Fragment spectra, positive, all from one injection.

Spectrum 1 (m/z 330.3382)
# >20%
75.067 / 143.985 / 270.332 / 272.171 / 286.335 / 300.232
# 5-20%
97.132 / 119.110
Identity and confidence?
C20H44NO2+; most likely C20H40O2 as [M+NH4]+. No structure assigned. Much of the strong signal is not assigned to this ion. Eluted at 28.2 min.

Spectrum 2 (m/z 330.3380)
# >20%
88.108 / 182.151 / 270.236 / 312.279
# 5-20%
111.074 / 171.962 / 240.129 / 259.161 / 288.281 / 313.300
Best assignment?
Ion formula probably C20H44NO2+. Much of the strong signal is not assigned to this ion. Eluted at 28.4 min.

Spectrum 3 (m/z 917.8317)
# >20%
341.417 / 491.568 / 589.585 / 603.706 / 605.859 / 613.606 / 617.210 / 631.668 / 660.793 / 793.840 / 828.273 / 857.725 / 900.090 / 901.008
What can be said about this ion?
The ion is C57H109N2O6+. This ion alone may not settle the call. Eluted at 28.2 min.

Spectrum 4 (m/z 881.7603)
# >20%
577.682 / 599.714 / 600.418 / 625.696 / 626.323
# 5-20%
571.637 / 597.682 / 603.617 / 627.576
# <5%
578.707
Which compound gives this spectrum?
The ion is C55H102NaO6+. A better scan would help confirm this. Eluted at 28.2 min.

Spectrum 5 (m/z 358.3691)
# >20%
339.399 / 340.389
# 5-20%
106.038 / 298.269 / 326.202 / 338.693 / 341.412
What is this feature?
Ion formula probably C22H48NO2+. A better scan would help confirm this. Much of the strong signal is not assigned to this ion. Eluted at 28.3 min.

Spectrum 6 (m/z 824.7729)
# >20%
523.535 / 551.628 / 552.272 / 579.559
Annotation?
Ion formula probably C51H102NO6+. Eluted at 28.3 min.

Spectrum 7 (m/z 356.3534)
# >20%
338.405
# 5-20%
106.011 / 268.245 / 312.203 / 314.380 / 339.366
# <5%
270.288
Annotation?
The ion is C22H46NO2+. A better scan would help confirm this. Much of the strong signal is not assigned to this ion. Eluted at 28.3 min.

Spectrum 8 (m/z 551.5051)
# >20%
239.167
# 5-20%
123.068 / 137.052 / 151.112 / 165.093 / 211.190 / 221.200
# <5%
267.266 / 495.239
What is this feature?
The ion is C35H67O4+. A better scan would help confirm this. Much of the strong signal is not assigned to this ion. Eluted at 28.3 min.

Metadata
Source: Homo sapiens
Acquired on: LTQ Orbitrap Velos
Treatment: viral protein NSP11 plasmid
Material: cells
Time: 48 h
Strain: HEK293T
Title: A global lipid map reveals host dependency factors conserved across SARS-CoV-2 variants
